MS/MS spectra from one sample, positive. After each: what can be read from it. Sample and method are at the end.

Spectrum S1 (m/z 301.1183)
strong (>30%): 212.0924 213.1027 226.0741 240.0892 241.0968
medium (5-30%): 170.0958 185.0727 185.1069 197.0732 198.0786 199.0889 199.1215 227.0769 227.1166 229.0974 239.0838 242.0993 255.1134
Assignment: Ion C16H17N2O4+, likely [M+H]+ of C16H16N2O4; structure open. Retention time: 260 s.
Fragment ions: 185.1069 C12H13N2+; 198.0786 C12H10N2O+•; 212.0924 C10H14NO4+ (C6H3N lost); 213.1027 C13H13N2O+ (C3H4O3 lost); 226.0741 C13H10N2O2+•; 229.0974 C13H13N2O2+ (C3H4O2 lost); 240.0892 C14H12N2O2+•; 241.0968 C14H13N2O2+ (C2H4O2 lost); 255.1134 C15H15N2O2+ (CH2O2 lost)

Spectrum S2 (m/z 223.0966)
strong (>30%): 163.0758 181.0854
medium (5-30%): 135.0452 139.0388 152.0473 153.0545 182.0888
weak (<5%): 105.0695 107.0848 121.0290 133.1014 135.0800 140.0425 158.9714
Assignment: Ion formula C12H15O4+; adduct and structure open. Retention time: 311 s.
Structure candidates for C12H16O5 [M+H-H2O]+, most likely first: CMPF, CCCc1oc(CCC(=O)O)c(C(=O)O)c1C: 30%; none of these: 70%
Fragment ions: 105.0695 C8H9+; 121.0290 C7H5O2+; 135.0452 C8H7O2+ (C4H8O2 lost); 139.0388 C7H7O3+ (C5H8O lost); 152.0473 C8H8O3+•; 153.0545 C8H9O3+ (C4H6O lost); 163.0758 C10H11O2+ (C2H4O2 lost); 181.0854 C10H13O3+ (C2H2O lost)

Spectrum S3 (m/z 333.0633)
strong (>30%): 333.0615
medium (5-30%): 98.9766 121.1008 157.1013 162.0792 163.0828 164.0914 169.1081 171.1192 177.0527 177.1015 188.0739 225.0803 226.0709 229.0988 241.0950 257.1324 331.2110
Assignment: [M+Na]+ of C12H14N4O4S, probably Sulfadimethoxine, COc1cc(NS(=O)(=O)c2ccc(N)cc2)nc(OC)n1. This ion alone may not settle the call. Retention time: 262 s.
Fragment ions: 98.9766 C3HNOS+•; 121.1008 C9H13+; 162.0792 C9H10N2O+•; 163.0828 C4H11N4O3+; 177.0527 C8H10NaO3+; 225.0803 C9H13N4OS+; 241.0950 C12H14N2NaO2+ (N2O2S lost); 333.0615 precursor

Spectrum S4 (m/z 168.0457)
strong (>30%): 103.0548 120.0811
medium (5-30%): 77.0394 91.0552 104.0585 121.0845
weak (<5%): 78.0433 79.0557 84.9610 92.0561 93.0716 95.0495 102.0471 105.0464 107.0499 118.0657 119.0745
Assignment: Fragments with one fitting formula: 103.0548 C8H7+. Retention time: 27 s.

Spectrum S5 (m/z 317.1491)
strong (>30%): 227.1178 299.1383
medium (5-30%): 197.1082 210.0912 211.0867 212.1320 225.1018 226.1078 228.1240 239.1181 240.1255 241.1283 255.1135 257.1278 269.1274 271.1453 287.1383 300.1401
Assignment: Ion C17H21N2O4+, likely [M+H]+ of C17H20N2O4; structure open. Retention time: 295 s.

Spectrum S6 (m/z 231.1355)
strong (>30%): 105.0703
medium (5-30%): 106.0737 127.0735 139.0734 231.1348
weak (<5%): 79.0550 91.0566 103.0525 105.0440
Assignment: Tentatively 2-N-[(2-methylphenyl)methyl]-1,3,5-triazine-2,4,6-triamine, Cc1ccccc1CNc1nc(N)nc(N)n1 (C11H14N6, [M+H]+). Retention time: 205 s.
Structure candidates for C11H14N6 [M+H]+, most likely first: 2-N-[(2-methylphenyl)methyl]-1,3,5-triazine-2,4,6-triamine, Cc1ccccc1CNc1nc(N)nc(N)n1: 50%; 2-N-[(4-methylphenyl)methyl]-1,3,5-triazine-2,4,6-triamine, Cc1ccc(CNc2nc(N)nc(N)n2)cc1: 4%; none of these: 46%

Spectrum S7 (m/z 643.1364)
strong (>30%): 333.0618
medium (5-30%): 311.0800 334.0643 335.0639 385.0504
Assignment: Tentative composition C24H28N8NaO8S2+. Retention time: 263 s.

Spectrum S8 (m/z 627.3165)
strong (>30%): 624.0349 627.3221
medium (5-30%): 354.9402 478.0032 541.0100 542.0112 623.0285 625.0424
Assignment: Tentative composition C31H43N6O8+. This scan alone may not settle the call. Much of the strong signal is not assigned to this ion. Retention time: 237 s.

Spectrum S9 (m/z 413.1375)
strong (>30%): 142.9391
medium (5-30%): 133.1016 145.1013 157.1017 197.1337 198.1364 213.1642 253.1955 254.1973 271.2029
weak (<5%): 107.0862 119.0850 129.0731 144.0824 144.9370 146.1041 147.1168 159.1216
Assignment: Fragments with one fitting formula: 157.1017 C12H13+, 145.1013 C11H13+, 133.1016 C10H13+. Retention time: 298 s.

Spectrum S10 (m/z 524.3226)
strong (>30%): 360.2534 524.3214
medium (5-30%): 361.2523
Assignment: Ion C28H46NO8+, likely [M+H]+ of C28H45NO8; structure open. This scan alone may not settle the call. Retention time: 292 s.
Fragment ions: 360.2534 C22H34NO3+; 361.2523 C26H33O+; 524.3214 precursor

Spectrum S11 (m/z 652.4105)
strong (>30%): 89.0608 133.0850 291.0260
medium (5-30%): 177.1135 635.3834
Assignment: Ion formula C28H62NO15+; adduct and structure open. This scan alone may not settle the call. Retention time: 238 s.

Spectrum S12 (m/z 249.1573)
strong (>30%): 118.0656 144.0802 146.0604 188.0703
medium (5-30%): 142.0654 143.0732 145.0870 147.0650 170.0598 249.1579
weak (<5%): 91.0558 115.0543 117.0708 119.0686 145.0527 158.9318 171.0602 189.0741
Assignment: Ion formula C12H22N2NaO2+; adduct and structure open. This ion alone may not settle the call. Much of the strong signal is not assigned to this ion. Retention time: 85 s.

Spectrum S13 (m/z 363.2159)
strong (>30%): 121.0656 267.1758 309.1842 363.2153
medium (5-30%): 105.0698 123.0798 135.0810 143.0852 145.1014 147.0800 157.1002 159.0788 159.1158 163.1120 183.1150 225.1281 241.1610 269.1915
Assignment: [M+H]+ of C21H30O5, probably Hydrocortisone, CC12CCC(=O)C=C1CCC1C2C(O)CC2(C)C1CCC2(O)C(=O)CO. Retention time: 277 s.
Structure candidates for C21H30O5 [M+H]+, most likely first: Hydrocortisone, CC12CCC(=O)C=C1CCC1C2C(O)CC2(C)C1CCC2(O)C(=O)CO: 74%; CC12CCC(=O)C=C1CCC1(O)C2CCC2(C)C1CCC2(O)C(=O)CO: 4%; none of these: 22%
Fragment ions: 105.0698 C8H9+; 121.0656 C8H9O+; 123.0798 C8H11O+; 135.0810 C9H11O+; 143.0852 C11H11+; 145.1014 C11H13+; 147.0800 C10H11O+; 163.1120 C11H15O+; 267.1758 C19H23O+ (C2H8O4 lost); 269.1915 C19H25O+ (C2H6O4 lost); 363.2153 precursor

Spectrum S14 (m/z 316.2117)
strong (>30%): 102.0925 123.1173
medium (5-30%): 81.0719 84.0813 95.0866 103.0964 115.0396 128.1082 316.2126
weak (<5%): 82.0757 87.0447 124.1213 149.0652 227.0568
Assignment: Tentative composition C16H30NO5+. The call may need more than this one scan. Retention time: 164 s.
Structure candidates for C16H29NO5 [M+H]+, most likely first: COC(=O)CCC(=O)OCCN1C(C)(C)CC(O)CC1(C)C: 15%; C=C(CC(=O)OC)OOCCN1C(C)(C)CC(O)CC1(C)C: 7%; COC(=O)CCC(=O)OCCN1C(C)(C)CCC(O)C1(C)C: 3%; none of these: 75%
Fragment ions: 84.0813 C5H10N+; 87.0447 C4H7O2+; 95.0866 C7H11+; 102.0925 C5H12NO+; 115.0396 C5H7O3+; 123.1173 C9H15+; 128.1082 C7H14NO+; 316.2126 precursor

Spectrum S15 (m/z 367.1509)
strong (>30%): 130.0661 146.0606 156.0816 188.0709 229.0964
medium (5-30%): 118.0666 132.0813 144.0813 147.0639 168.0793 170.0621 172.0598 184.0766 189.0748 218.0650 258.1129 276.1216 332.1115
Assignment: Tentatively 1-beta-D-Glucopyranosyl-L-tryptophan, NC(Cc1cn(C2OC(CO)C(O)C(O)C2O)c2ccccc12)C(=O)O (C17H22N2O7, [M+H]+). Class: Nucleoside and nucleotide analogues. Retention time: 51 s.
Structure candidates for C17H22N2O7 [M+H]+, most likely first: 1-beta-D-Glucopyranosyl-L-tryptophan, NC(Cc1cn(C2OC(CO)C(O)C(O)C2O)c2ccccc12)C(=O)O: 69%; Tryptophan 2-C-mannoside, NC(Cc1c(C2OC(CO)C(O)C(O)C2O)[nH]c2ccccc12)C(=O)O: 9%; none of these: 22%
Fragment ions: 130.0661 C9H8N+; 132.0813 C9H10N+; 144.0813 C10H10N+; 146.0606 C9H8NO+; 156.0816 C11H10N+; 168.0793 C9H12O3+•; 172.0598 C7H10NO4+; 184.0766 C12H10NO+; 188.0709 C11H10NO2+; 258.1129 C15H16NO3+

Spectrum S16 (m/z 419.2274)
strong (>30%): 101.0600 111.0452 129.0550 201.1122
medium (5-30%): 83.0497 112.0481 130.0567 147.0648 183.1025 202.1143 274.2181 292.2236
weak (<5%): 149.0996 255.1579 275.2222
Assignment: Tentatively (AA-BD)2 linear, O=C(O)CCCCC(=O)OCCCCOC(=O)CCCCC(=O)OCCCCO (C20H34O9, [M+H]+). Class: Hydroxy acids and derivatives. Retention time: 307 s.
Structure candidates for C20H34O9 [M+H]+, most likely first: (AA-BD)2 linear, O=C(O)CCCCC(=O)OCCCCOC(=O)CCCCC(=O)OCCCCO: 60%; none of these: 40%
Fragment ions: 83.0497 C5H7O+; 101.0600 C5H9O2+; 111.0452 C6H7O2+; 129.0550 C6H9O3+; 147.0648 C6H11O4+; 183.1025 C10H15O3+; 201.1122 C10H17O4+

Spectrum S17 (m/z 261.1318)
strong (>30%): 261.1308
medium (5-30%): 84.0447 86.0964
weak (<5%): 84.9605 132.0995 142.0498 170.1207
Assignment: Fragments with one fitting formula: 86.0964 C5H12N+, 84.0447 C4H6NO+. Retention time: 69 s.

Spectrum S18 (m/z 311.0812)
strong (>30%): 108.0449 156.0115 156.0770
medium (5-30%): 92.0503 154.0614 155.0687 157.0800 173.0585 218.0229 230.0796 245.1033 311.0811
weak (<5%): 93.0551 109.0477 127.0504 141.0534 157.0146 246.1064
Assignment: [M+H]+ of C12H14N4O4S, probably Sulfadimethoxine, COc1cc(NS(=O)(=O)c2ccc(N)cc2)nc(OC)n1. Retention time: 262 s.
Structure candidates for C12H14N4O4S [M+H]+, most likely first: Sulfadimethoxine, COc1cc(NS(=O)(=O)c2ccc(N)cc2)nc(OC)n1: 79%; sulphamoprine, COc1cc(OC)nc(NS(=O)(=O)c2ccc(N)cc2)n1: 9%; Sulfadoxine, COc1ncnc(NS(=O)(=O)c2ccc(N)cc2)c1OC: 5%; none of these: 7%
Fragment ions: 92.0503 C6H6N+ from *c1ccc(N)cc1; 108.0449 C6H6NO+; 154.0614 C6H8N3O2+ from *Nc1cc(OC)nc(OC)n1; 156.0115 C6H6NO2S+ from *S(=O)(=O)c1ccc(N)cc1; 156.0770 C6H10N3O2+ from *Nc1cc(OC)nc(OC)n1; 218.0229 C6H8N3O4S+ from *S(=O)(=O)Nc1cc(OC)nc(OC)n1; 245.1033 C12H13N4O2+ (H2O2S lost); 311.0811 precursor

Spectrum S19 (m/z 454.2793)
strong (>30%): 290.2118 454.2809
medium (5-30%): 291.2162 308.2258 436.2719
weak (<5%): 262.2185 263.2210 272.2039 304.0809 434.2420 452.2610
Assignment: Ion C24H40NO7+, likely [M+H]+ of C24H39NO7; structure open. Retention time: 270 s.
Fragment ions: 290.2118 C18H28NO2+; 454.2809 precursor

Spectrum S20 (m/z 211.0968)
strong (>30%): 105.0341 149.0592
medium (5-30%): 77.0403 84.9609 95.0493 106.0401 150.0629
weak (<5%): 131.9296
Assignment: Tentative composition C11H15O4+. The call may need more than this one scan. Retention time: 253 s.
Structure candidates for C11H14O4 [M+H]+, most likely first: 2-(2-Hydroxyethoxy)ethyl benzoate, O=C(OCCOCCO)c1ccccc1: 53%; none of these: 47%
Fragment ions: 95.0493 C6H7O+; 105.0341 C7H5O+; 149.0592 C9H9O2+ (C2H6O2 lost)

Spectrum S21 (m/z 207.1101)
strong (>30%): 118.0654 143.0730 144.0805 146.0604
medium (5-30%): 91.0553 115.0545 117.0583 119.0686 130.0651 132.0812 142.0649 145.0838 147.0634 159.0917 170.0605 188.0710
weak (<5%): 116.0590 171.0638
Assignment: Unassigned. Retention time: 52 s.

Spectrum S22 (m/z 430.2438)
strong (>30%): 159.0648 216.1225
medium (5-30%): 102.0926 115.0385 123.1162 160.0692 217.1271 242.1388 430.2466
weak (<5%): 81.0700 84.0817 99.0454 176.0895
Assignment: [M+H]+ of C21H35NO8, probably COC(=O)CCC(=O)OCCN1C(C)(C)CC(OC(=O)CCC(=O)OC)CC1(C)C. Retention time: 235 s.
Structure candidates for C21H35NO8 [M+H]+, most likely first: COC(=O)CCC(=O)OCCN1C(C)(C)CC(OC(=O)CCC(=O)OC)CC1(C)C: 78%; none of these: 22%
Fragment ions: 81.0700 C6H9+; 115.0385 C5H7O3+ from *C(=O)CCC(=O)OC; 123.1162 C9H15+; 159.0648 C7H11O4+ from *CCOC(=O)CCC(=O)OC; 216.1225 C10H18NO4+; 242.1388 C12H20NO4+; 430.2466 precursor

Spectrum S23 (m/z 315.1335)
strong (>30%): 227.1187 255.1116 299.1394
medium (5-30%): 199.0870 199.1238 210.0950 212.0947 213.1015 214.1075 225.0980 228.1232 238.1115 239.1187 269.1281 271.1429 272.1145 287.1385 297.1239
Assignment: Tentative composition C17H19N2O4+. This scan alone may not settle the call. Retention time: 297 s.

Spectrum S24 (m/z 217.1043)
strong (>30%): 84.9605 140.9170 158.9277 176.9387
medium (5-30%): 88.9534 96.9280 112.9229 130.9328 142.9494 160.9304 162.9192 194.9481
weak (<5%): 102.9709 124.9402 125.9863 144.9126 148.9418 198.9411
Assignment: Reads as inorganic or metal-containing ion. Retention time: 11 s.

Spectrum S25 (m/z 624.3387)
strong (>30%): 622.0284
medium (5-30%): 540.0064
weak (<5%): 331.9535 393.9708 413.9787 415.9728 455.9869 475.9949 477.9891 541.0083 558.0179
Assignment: Tentative composition C32H50NO11+. The call may need more than this one scan. Much of the strong signal is not assigned to this ion. Retention time: 302 s.

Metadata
Organism: Homo sapiens
Mass spectrometer: maXis
Preparation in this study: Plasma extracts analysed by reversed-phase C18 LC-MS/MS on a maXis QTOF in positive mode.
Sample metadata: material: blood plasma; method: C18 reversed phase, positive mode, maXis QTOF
Study: ONR - Human-Plasma - QTOF
